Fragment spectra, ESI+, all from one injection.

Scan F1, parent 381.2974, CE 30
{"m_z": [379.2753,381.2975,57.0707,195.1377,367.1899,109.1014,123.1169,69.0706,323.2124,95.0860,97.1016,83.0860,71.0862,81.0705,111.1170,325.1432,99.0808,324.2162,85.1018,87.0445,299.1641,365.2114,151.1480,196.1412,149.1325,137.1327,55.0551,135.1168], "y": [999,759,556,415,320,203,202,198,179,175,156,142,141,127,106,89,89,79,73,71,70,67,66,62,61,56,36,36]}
Fragments with one fitting formula: 151.1480 C11H19+, 149.1325 C11H17+, 137.1327 C10H17+, 111.1170 C8H15+, 109.1014 C8H13+, 99.0808 C6H11O+, 97.1016 C7H13+, 95.0860 C7H11+, 87.0445 C4H7O2+, 85.1018 C6H13+, 83.0860 C6H11+, 81.0705 C6H9+, 71.0862 C5H11+, 69.0706 C5H9+. No formula scored well. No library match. Retention time: 12.2 min.

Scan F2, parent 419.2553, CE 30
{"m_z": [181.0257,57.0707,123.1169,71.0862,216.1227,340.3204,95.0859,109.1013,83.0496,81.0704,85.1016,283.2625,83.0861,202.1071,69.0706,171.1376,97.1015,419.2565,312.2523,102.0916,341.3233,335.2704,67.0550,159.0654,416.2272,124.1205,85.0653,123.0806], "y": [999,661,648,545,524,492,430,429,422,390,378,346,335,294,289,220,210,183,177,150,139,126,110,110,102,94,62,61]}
Fragments with one fitting formula: 159.0654 C7H11O4+, 123.0806 C8H11O+, 109.1013 C8H13+, 102.0916 C5H12NO+, 97.1015 C7H13+, 95.0859 C7H11+, 85.1016 C6H13+, 85.0653 C5H9O+, 83.0861 C6H11+, 83.0496 C5H7O+, 81.0704 C6H9+, 71.0862 C5H11+, 69.0706 C5H9+. No formula scored well. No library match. The spectrum may be mixed. Retention time: 12.2 min.

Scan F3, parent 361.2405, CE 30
{"m_z": [143.0159,55.0187,115.0213,102.0916,123.1169,293.2234,340.3200,89.0060,57.0707,71.0862,175.0421,283.2628,95.0858,81.0704,302.1946,144.0196,109.1012,62.0608,69.0706,83.0861], "y": [999,571,187,183,156,123,109,105,91,64,63,58,52,50,48,46,45,45,40,33], "assignment": ["C6H7O2S+","C3H3O+","C5H7OS+","","","","","C3H5OS+","C4H9+","C5H11+","C7H11O3S+","C18H35O2+ loss of CH2O2S","C7H11+","C6H9+","","","C8H13+","","C5H9+",""]}
Tentatively methyl 3-(3-dodecoxy-3-oxopropyl)sulfanylpropanoate, CCCCCCCCCCCCOC(=O)CCSCCC(=O)OC or a related isomer (C19H36O4S, [M+H]+). Likely class: Carboxylic acids and derivatives. Retention time: 12.1 min.
Ranked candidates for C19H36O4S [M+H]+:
methyl 3-(3-dodecoxy-3-oxopropyl)sulfanylpropanoate, CCCCCCCCCCCCOC(=O)CCSCCC(=O)OC: 0.63
none of these: 0.37

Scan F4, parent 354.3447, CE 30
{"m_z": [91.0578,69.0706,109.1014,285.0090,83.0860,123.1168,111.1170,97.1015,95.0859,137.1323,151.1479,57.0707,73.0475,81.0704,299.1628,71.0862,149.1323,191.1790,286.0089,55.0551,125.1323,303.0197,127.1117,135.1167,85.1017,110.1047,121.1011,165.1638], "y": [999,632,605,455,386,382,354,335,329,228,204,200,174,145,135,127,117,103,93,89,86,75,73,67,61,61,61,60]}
Fragments with one fitting formula: 151.1479 C11H19+, 149.1323 C11H17+, 137.1323 C10H17+, 135.1167 C10H15+, 127.1117 C8H15O+, 125.1323 C9H17+, 121.1011 C9H13+, 111.1170 C8H15+, 109.1014 C8H13+, 97.1015 C7H13+, 95.0859 C7H11+, 85.1017 C6H13+, 83.0860 C6H11+, 81.0704 C6H9+, 71.0862 C5H11+, 69.0706 C5H9+. No formula scored well. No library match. The spectrum may be mixed. Retention time: 12.1 min.

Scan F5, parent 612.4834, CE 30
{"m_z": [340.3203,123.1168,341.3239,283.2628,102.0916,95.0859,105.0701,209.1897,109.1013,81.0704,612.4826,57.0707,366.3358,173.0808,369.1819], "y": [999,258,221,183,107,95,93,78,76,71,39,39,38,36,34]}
Best ion formula, uncertain: C35H66NO7+. Retention time: 12.2 min.

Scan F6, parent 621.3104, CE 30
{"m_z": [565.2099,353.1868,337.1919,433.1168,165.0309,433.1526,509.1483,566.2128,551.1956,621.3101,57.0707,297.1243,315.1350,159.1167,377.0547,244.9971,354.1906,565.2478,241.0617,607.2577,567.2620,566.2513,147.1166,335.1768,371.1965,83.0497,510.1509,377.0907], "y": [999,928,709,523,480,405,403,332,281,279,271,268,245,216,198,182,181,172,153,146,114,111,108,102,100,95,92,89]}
Fragments with one fitting formula: 159.1167 C12H15+, 147.1166 C11H15+, 83.0497 C5H7O+. No formula scored well. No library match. The spectrum may be mixed. Retention time: 12.2 min.

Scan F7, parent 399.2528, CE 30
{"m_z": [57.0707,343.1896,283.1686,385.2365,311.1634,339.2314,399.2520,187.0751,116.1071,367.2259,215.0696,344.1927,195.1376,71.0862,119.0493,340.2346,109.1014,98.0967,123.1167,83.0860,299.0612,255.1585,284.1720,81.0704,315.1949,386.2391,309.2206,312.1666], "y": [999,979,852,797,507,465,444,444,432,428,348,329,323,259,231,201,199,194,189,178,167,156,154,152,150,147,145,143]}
Best ion formula, uncertain: C25H35O4+. Retention time: 12.1 min.

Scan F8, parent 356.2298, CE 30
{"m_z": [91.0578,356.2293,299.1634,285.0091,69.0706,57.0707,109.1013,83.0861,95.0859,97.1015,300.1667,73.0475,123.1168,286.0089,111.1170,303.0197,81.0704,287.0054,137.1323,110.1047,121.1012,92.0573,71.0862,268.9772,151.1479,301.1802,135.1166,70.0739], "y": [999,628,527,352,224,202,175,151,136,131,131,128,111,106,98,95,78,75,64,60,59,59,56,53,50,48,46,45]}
Fragments with one fitting formula: 137.1323 C10H17+, 121.1012 C9H13+, 111.1170 C8H15+, 109.1013 C8H13+, 97.1015 C7H13+, 95.0859 C7H11+, 83.0861 C6H11+, 81.0704 C6H9+, 71.0862 C5H11+, 69.0706 C5H9+. No formula scored well. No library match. The spectrum may be mixed. Retention time: 12.2 min.

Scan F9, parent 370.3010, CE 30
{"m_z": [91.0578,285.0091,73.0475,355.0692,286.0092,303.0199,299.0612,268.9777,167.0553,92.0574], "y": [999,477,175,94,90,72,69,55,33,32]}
Reads as siloxane background ion. Retention time: 12.2 min.

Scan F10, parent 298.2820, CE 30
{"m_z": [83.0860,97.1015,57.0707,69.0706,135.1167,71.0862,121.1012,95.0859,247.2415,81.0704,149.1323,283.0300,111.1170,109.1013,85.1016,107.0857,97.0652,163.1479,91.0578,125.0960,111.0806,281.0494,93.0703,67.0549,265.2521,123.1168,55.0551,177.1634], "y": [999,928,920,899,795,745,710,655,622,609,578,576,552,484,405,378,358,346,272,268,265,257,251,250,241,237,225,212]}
Fragments with one fitting formula: 97.1015 C7H13+, 97.0652 C6H9O+, 95.0859 C7H11+, 93.0703 C7H9+, 85.1016 C6H13+, 83.0860 C6H11+, 81.0704 C6H9+, 71.0862 C5H11+, 69.0706 C5H9+, 67.0549 C5H7+. No formula scored well. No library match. The spectrum may be mixed. Retention time: 12.1 min.

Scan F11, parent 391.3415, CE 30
{"m_z": [75.0447,57.0343,57.0707,71.0862,85.1017,59.0500,131.0702,149.0231,87.0445,93.0550,109.1013,89.0601,149.0807,123.1168,83.0860,95.0859,133.0858,69.0706,119.0702,101.0599,97.1015,111.1169,115.0755,337.0236,81.0704,55.0551,85.0652,76.0481], "y": [999,684,626,526,312,202,193,166,163,130,120,115,103,96,83,78,77,77,74,71,66,60,52,51,50,42,40,39], "assignment": ["C3H7O2+","C3H5O+","C4H9+","C5H11+","C6H13+","C3H7O+","C6H11O3+","","C4H7O2+","C3H9O3+","C8H13+","","C6H13O4+","","C6H11+","C7H11+","","C5H9+","C5H11O3+","C5H9O2+","C7H13+","C8H15+","C6H11O2+","","C6H9+","C4H7+","C5H9O+",""]}
Tentatively 3-(3-hexadecoxy-2-hydroxypropoxy)propane-1,2-diol, CCCCCCCCCCCCCCCCOCC(O)COCC(O)CO or a related isomer (C22H46O5, [M+H]+). Likely class: Glycerolipids. Retention time: 12.1 min.
Ranked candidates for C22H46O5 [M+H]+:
3-(3-hexadecoxy-2-hydroxypropoxy)propane-1,2-diol, CCCCCCCCCCCCCCCCOCC(O)COCC(O)CO: 0.22
CC(C)CCCC(C)CCCC(C)CCCOCC(O)COCC(O)CO: 0.14
none of these: 0.64

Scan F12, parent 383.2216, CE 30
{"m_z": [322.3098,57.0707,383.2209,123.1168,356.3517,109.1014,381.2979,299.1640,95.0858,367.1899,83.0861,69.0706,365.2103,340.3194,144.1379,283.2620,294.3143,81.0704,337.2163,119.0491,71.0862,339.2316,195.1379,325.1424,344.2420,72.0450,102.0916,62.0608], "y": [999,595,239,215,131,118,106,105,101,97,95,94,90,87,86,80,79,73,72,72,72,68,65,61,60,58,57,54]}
Best ion formula, uncertain: C19H36NaO4S+. Another ion of the same compound would help confirm this. Retention time: 12.1 min.

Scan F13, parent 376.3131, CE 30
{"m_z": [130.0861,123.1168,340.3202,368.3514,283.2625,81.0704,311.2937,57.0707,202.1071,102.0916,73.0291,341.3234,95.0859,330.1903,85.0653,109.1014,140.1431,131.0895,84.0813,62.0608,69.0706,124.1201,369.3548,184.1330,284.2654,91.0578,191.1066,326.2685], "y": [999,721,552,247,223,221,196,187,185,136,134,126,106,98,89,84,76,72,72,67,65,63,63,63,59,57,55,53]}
Fragments with one fitting formula: 140.1431 C9H18N+, 130.0861 C6H12NO2+, 109.1014 C8H13+, 102.0916 C5H12NO+, 95.0859 C7H11+, 85.0653 C5H9O+, 84.0813 C5H10N+, 81.0704 C6H9+, 73.0291 C3H5O2+, 69.0706 C5H9+. No formula scored well. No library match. The spectrum may be mixed. Retention time: 12.2 min.

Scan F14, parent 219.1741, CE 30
{"m_z": [219.1740,141.0003,203.1427,95.0495,57.0707,143.9994,142.9961,105.0448,217.1219,109.1014,53.0394,107.0858,158.0267,161.0260,96.0528,142.0038,135.1166,121.1012,204.1460,161.1324,149.1324,163.1115,95.0858,205.1583,81.0703,160.0225,145.0004,144.9953], "y": [999,69,61,36,31,26,16,14,13,12,10,10,10,9,9,9,9,9,9,8,8,8,8,8,8,7,7,6], "assignment": ["C15H23O+ precursor","","C14H19O+ loss of CH4","C6H7O+","C4H9+","","","","","C8H13+","C4H5+","C8H11+","","","","","C10H15+ loss of C5H8O","C9H13+ loss of C6H10O","","C12H17+ loss of C3H6O","C11H17+ loss of C4H6O","C11H15O+ loss of C4H8","C7H11+","C14H21O+ loss of CH2","C6H9+","","",""]}
Best ion formula, uncertain: C15H23O+. Retention time: 12.1 min.

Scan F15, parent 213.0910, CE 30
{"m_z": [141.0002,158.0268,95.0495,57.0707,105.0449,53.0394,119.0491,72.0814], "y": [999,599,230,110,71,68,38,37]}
Fragments with one fitting formula: 105.0449 C6H5N2+, 95.0495 C6H7O+. No formula scored well. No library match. Retention time: 12.0 min.

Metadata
Organism or sample type: Cricetulus griseus
Mass spectrometer: Thermo Q Exactive Orbitrap
Material: Golgi membrane from CHO cells
Extract: acidified chloroform/methanol (1:2)
Sample metadata: chromatography: Reversed phase; ACQUITY BEH C8 column (2.1 × 100 mm, 1.7 µm); Golgi membrane sample
Project: Analysis of short chain phosphatidylcholine (PC) on the Golgi membrane
Accession: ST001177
